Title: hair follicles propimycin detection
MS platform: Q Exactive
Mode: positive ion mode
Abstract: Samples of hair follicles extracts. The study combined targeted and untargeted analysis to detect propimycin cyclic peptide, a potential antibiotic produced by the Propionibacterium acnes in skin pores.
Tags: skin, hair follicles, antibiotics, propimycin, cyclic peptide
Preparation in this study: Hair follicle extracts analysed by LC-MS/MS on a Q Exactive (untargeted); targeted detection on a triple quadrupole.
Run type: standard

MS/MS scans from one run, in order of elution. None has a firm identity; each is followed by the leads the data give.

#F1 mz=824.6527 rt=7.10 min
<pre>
(184.073, 100) "C5H15NO4P+"
(86.097, 53) "C5H12N+"
(765.574, 52) "C45H82O7P+ loss of C3H9N"
(146.982, 46)
(824.656, 43) "C48H91NO7P+ (precursor)"
(766.578, 36) "C44H81NO7P+ loss of C4H10"
(85.102, 22) "C6H13+"
(97.102, 18) "C7H13+"
(619.611, 12)
(83.086, 9) "C6H11+"
</pre>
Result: A weak lead: PC O-40:4, C48H90NO7P, [M+H]+. Another ion of the same compound would help confirm this. Confidence 0.66.

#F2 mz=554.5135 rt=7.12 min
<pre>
(554.512, 100) "C34H68NO4+ (precursor)"
(300.289, 53) "C18H38NO2+"
(282.284, 48)
(264.270, 30) "C18H34N+"
(536.512, 25)
(95.086, 24) "C7H11+"
(81.071, 18) "C6H9+"
(121.102, 15) "C9H13+"
(286.278, 13)
(537.513, 9)
</pre>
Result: A weak lead: Cer 34:1;O3, C34H67NO4, [M+H]+. Confidence 0.65.

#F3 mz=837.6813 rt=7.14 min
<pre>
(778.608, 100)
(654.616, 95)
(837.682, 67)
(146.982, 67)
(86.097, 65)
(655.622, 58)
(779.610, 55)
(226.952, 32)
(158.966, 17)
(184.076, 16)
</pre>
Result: Mass differences fit C3H9N to 778.608. Small ions: 86.097 C5H12N+. No confident formula. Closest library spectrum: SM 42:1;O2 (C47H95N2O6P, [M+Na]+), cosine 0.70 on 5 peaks; too weak to name it.

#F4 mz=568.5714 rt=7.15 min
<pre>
(300.289, 100) "C18H38NO2+"
(568.570, 91) "C36H74NO3+ (precursor)"
(282.278, 76) "C18H36NO+"
(312.326, 73) "C20H42NO+"
(283.286, 22)
(89.061, 20)
(95.086, 20) "C7H11+"
(313.332, 16)
(301.296, 12)
(286.278, 11)
</pre>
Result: A weak lead: Cer 36:0;O2, C36H73NO3, [M+H]+. A better scan would help confirm this. Confidence 0.65.

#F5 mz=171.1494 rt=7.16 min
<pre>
(171.149, 100) "C9H19N2O+ (precursor)"
(89.071, 63) "C3H9N2O+ loss of C6H10"
(83.086, 12) "C6H11+ loss of C3H8N2O"
(109.101, 5) "C8H13+ loss of CH6N2O"
(88.077, 4) "C4H10NO+ loss of C5H9N"
(130.051, 4)
(148.979, 4)
(150.015, 3)
(84.045, 2)
</pre>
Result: C9H19N2O+; most likely C9H18N2O as [M+H]+. No structure assigned. Confidence 0.87.
Candidates for C9H18N2O [M+H]+, with the chance of each: 3-Cyclohexyl-1,1-dimethylurea, CN(C)C(=O)NC1CCCCC1, p=0.12; 1-Cyclohexyl-3-ethylurea, CCNC(=O)NC1CCCCC1, p=0.05; none of these, p=0.83

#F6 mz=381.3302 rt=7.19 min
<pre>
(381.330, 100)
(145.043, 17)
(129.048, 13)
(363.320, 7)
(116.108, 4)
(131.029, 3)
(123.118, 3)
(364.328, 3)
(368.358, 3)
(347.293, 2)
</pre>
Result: Mass differences fit H2O to 363.320. Small ions: 123.118 C9H15+, 116.108 C6H14NO+. No confident formula. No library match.

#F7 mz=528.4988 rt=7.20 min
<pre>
(528.498, 100) "C32H66NO4+ (precursor)"
(300.289, 37) "C18H38NO2+"
(272.258, 24) "C16H34NO2+"
(510.488, 24) "C32H64NO3+ loss of H2O"
(282.278, 24) "C18H36NO+"
(286.273, 21) "C17H36NO2+"
(95.086, 19) "C7H11+"
(264.269, 17) "C18H34N+"
(254.252, 16)
(268.268, 13)
</pre>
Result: C32H66NO4+; most likely C32H65NO4 as [M+H]+. No structure assigned. Class: Sphingolipids. Confidence 0.96.

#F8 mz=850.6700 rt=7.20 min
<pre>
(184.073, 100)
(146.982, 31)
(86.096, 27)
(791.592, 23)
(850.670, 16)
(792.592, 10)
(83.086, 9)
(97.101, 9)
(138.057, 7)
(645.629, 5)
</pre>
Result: Mass differences fit C3H9N to 791.592. Small ions: 97.101 C7H13+, 86.096 C5H12N+, 83.086 C6H11+. No confident formula. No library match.

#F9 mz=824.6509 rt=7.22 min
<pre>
(184.073, 100) "C5H15NO4P+"
(146.982, 59)
(765.577, 48) "C45H82O7P+ loss of C3H9N"
(86.097, 45) "C5H12N+"
(824.655, 43) "C48H91NO7P+ (precursor)"
(766.576, 30) "C44H81NO7P+ loss of C4H10"
(97.102, 16) "C7H13+"
(85.102, 16) "C6H13+"
(83.086, 15) "C6H11+"
(619.614, 14) "C45H79+"
</pre>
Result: A weak lead: PC O-40:4, C48H90NO7P, [M+H]+. Another ion of the same compound would help confirm this. Confidence 0.69.

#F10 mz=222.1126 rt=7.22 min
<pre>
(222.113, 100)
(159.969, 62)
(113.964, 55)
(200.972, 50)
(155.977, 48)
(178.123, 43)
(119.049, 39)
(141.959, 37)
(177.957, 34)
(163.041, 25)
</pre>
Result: Ion formula C12H16NO3+; adduct and structure open. A better scan would help confirm this. Some main peaks are unassigned, so the spectrum may be mixed.

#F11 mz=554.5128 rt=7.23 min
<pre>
(554.513, 100) "C34H68NO4+ (precursor)"
(300.289, 67) "C18H38NO2+"
(282.279, 44) "C18H36NO+"
(264.268, 35) "C18H34N+"
(536.503, 30) "C34H66NO3+ loss of H2O"
(95.085, 23) "C7H11+"
(97.102, 17) "C7H13+"
(81.071, 17) "C6H9+"
(121.103, 16) "C9H13+"
(301.295, 14)
</pre>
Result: C34H68NO4+; most likely C34H69NO5 as [M+H-H2O]+. No structure assigned. Confidence 0.91.

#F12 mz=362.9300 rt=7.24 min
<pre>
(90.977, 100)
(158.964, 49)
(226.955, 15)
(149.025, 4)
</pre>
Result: Likely salt cluster ion: C5H5O10Na6+. Confidence 0.94.

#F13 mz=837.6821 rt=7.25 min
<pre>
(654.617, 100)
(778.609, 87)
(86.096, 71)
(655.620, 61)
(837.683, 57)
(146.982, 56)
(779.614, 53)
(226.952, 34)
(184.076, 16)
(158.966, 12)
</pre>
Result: Mass differences fit C3H9N to 778.609. Small ions: 86.096 C5H12N+. No confident formula. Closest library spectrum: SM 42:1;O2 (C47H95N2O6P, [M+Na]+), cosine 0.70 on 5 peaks; too weak to name it.

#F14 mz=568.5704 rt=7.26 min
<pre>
(300.289, 100) "C18H38NO2+"
(568.569, 100) "C36H74NO3+ (precursor)"
(282.279, 73) "C18H36NO+"
(312.326, 52) "C20H42NO+"
(301.298, 23)
(286.278, 19)
(95.086, 18) "C7H11+"
(109.102, 17) "C8H13+"
(83.086, 9) "C6H11+"
(89.061, 9)
</pre>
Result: Likely the lipid Cer 36:0;O2 (C36H73NO3, [M+H]+). Confidence 0.76.

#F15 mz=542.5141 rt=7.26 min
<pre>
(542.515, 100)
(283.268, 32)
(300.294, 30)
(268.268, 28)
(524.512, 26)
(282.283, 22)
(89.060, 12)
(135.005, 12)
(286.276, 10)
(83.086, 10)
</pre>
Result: Tentative composition C33H68NO4+. The call may need more than this one scan. Some main peaks are unassigned, so the spectrum may be mixed.
